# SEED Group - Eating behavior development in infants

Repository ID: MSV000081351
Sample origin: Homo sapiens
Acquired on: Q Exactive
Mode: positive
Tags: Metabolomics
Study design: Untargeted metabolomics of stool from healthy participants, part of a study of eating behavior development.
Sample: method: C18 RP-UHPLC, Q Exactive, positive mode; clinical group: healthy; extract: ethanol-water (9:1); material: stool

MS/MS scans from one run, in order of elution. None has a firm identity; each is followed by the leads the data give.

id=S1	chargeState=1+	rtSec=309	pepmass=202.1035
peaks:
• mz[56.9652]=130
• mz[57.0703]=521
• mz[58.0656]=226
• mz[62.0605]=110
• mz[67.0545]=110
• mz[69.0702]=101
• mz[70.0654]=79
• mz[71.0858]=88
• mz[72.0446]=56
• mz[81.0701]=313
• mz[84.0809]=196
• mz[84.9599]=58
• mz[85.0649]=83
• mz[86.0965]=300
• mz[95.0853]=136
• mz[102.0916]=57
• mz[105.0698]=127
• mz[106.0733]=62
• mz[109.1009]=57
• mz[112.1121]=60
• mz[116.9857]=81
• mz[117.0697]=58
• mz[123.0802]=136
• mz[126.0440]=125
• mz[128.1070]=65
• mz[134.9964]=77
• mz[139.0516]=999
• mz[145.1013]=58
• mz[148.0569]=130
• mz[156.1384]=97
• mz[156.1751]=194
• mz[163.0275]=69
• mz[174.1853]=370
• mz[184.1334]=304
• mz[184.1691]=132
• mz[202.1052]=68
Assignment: Low-mass fragments fit 102.0916 C5H12NO+, 86.0965 C5H12N+, 71.0858 C5H11+, 62.0605 C2H8NO+, 58.0656 C3H8N+, 57.0703 C4H9+.

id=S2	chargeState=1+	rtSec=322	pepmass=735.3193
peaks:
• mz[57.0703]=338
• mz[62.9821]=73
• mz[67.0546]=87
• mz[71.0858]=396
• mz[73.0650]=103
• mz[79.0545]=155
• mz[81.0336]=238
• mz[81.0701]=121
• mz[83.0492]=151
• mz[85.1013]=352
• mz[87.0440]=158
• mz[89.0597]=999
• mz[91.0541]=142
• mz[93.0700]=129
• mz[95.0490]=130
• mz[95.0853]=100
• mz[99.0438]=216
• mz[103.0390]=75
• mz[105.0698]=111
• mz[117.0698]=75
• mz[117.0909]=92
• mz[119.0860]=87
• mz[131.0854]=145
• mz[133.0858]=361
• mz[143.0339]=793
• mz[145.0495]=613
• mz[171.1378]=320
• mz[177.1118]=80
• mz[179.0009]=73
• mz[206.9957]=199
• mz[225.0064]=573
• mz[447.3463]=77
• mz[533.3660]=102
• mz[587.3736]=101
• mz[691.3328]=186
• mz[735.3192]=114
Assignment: Low-mass fragments fit 171.1378 C10H19O2+, 143.0339 C6H7O4+, 131.0854 C10H11+, 119.0860 C9H11+, 117.0909 C6H13O2+, 117.0698 C9H9+, 105.0698 C8H9+, 103.0390 C4H7O3+, 99.0438 C5H7O2+, 95.0853 C7H11+, 95.0490 C6H7O+, 93.0700 C7H9+, 91.0541 C7H7+, 89.0597 C4H9O2+, 87.0440 C4H7O2+, 85.1013 C6H13+, 83.0492 C5H7O+, 81.0701 C6H9+, 81.0336 C5H5O+, 79.0545 C6H7+, 73.0650 C4H9O+, 71.0858 C5H11+, 67.0546 C5H7+, 57.0703 C4H9+.

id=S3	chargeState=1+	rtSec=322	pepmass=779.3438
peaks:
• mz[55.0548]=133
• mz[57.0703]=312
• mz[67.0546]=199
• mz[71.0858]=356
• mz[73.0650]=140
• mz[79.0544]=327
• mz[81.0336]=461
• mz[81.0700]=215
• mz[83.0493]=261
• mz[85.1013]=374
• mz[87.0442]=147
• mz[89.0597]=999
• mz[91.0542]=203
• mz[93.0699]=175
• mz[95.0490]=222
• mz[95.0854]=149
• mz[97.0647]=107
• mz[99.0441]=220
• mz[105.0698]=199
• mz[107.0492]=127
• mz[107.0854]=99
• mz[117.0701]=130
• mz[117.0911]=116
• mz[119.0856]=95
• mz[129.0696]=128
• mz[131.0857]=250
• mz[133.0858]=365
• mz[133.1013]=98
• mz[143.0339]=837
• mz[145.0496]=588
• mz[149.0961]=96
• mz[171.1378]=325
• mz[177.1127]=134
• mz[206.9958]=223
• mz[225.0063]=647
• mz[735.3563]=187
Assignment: Mass differences fit CO2 to 735.3563. Low-mass fragments fit 171.1378 C10H19O2+, 149.0961 C10H13O+, 145.0496 C6H9O4+, 131.0857 C10H11+, 129.0696 C10H9+, 119.0856 C9H11+, 117.0911 C6H13O2+, 117.0701 C9H9+, 107.0854 C8H11+, 107.0492 C7H7O+, 105.0698 C8H9+, 99.0441 C5H7O2+, 97.0647 C6H9O+, 95.0854 C7H11+, 95.0490 C6H7O+, 93.0699 C7H9+, 91.0542 C7H7+, 89.0597 C4H9O2+, 87.0442 C4H7O2+, 85.1013 C6H13+, 83.0493 C5H7O+, 81.0700 C6H9+, 81.0336 C5H5O+, 79.0544 C6H7+, 73.0650 C4H9O+, 71.0858 C5H11+, 67.0546 C5H7+, 57.0703 C4H9+, 55.0548 C4H7+.

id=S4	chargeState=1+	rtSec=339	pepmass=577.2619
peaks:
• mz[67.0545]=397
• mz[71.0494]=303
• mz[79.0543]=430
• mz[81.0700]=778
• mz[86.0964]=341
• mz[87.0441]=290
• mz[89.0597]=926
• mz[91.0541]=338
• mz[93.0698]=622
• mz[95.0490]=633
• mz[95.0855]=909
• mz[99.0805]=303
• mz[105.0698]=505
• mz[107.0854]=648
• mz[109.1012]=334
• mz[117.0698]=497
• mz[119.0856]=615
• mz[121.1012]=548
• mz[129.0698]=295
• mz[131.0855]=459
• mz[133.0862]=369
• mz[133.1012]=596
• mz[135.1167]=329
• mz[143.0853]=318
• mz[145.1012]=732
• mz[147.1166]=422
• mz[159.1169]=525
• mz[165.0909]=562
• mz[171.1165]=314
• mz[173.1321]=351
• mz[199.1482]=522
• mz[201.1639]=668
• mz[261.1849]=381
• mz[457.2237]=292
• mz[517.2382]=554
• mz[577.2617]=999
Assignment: Low-mass fragments fit 173.1321 C13H17+, 171.1165 C13H15+, 159.1169 C12H15+, 147.1166 C11H15+, 145.1012 C11H13+, 143.0853 C11H11+, 135.1167 C10H15+, 131.0855 C10H11+, 129.0698 C10H9+, 121.1012 C9H13+, 119.0856 C9H11+, 117.0698 C9H9+, 109.1012 C8H13+, 107.0854 C8H11+, 105.0698 C8H9+, 99.0805 C6H11O+, 95.0855 C7H11+, 95.0490 C6H7O+, 93.0698 C7H9+, 91.0541 C7H7+, 89.0597 C4H9O2+, 87.0441 C4H7O2+, 86.0964 C5H12N+, 81.0700 C6H9+, 79.0543 C6H7+, 71.0494 C4H7O+, 67.0545 C5H7+.

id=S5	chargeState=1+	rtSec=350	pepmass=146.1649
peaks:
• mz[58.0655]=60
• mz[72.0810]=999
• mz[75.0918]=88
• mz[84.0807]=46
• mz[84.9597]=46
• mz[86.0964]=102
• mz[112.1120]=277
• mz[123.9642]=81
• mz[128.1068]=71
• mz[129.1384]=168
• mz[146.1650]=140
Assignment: Likely spermidine, NCCCCNCCCN (C7H19N3, [M+H]+).
Peak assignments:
  m/z 58.0655 C3H8N+ (C4H12N2 lost)
  m/z 72.0810 C4H10N+ (piece *CCCCN)
  m/z 75.0918 C3H11N2+ (C4H9N lost)
  m/z 86.0964 C5H12N+ (C2H8N2 lost)
  m/z 129.1384 C7H17N2+ (NH3 lost)
  m/z 146.1650 C7H20N3+ precursor
Ranked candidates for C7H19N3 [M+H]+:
  spermidine, NCCCCNCCCN (81%)
  none of these (19%)

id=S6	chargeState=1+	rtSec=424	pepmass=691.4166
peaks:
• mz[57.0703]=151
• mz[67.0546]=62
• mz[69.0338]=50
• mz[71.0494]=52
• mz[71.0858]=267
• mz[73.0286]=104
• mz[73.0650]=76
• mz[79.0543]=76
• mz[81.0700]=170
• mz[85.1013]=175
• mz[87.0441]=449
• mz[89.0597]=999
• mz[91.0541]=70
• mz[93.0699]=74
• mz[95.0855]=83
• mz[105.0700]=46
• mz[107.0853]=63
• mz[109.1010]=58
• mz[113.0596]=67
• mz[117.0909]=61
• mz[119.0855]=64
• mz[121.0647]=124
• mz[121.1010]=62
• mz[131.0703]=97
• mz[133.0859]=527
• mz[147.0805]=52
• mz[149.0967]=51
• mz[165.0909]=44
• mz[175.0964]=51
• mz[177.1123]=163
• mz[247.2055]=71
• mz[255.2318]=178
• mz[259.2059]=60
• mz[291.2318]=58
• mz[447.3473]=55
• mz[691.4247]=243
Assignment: Low-mass fragments fit 149.0967 C10H13O+, 131.0703 C6H11O3+, 121.1010 C9H13+, 121.0647 C8H9O+, 119.0855 C9H11+, 117.0909 C6H13O2+, 113.0596 C6H9O2+, 109.1010 C8H13+, 107.0853 C8H11+, 95.0855 C7H11+, 93.0699 C7H9+, 91.0541 C7H7+, 89.0597 C4H9O2+, 87.0441 C4H7O2+, 85.1013 C6H13+, 81.0700 C6H9+, 79.0543 C6H7+, 73.0650 C4H9O+, 73.0286 C3H5O2+, 71.0858 C5H11+, 71.0494 C4H7O+, 69.0338 C4H5O+, 67.0546 C5H7+, 57.0703 C4H9+. Candidate ion formulas, none certain: C35H64O11P+ (score 0.30, explains 100%); C37H59N2O10+ (score 0.11, explains 100%).

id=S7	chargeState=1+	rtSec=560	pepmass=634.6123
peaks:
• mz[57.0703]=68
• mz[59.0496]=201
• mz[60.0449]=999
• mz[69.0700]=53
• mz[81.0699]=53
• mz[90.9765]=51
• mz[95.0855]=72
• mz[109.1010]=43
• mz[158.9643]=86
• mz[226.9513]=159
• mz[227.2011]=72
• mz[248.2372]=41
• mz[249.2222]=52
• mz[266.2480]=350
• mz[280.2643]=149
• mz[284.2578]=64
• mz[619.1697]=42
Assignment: Candidate ion formulas, none certain: C41H80NO3+ (score 0.73, explains 76%). The first would be C41H79NO3 as [M+H]+. If C41H80NO3+: assigned ions: 284.2578 C17H34NO2+, 280.2643 C18H34NO+, 266.2480 C17H32NO+, 249.2222 C17H29O+, 248.2372 C17H30N+, 227.2011 C14H27O2+, 109.1010 C8H13+, 95.0855 C7H11+, 81.0699 C6H9+, 69.0700 C5H9+, 60.0449 C2H6NO+, 59.0496 C3H7O+, 57.0703 C4H9+.
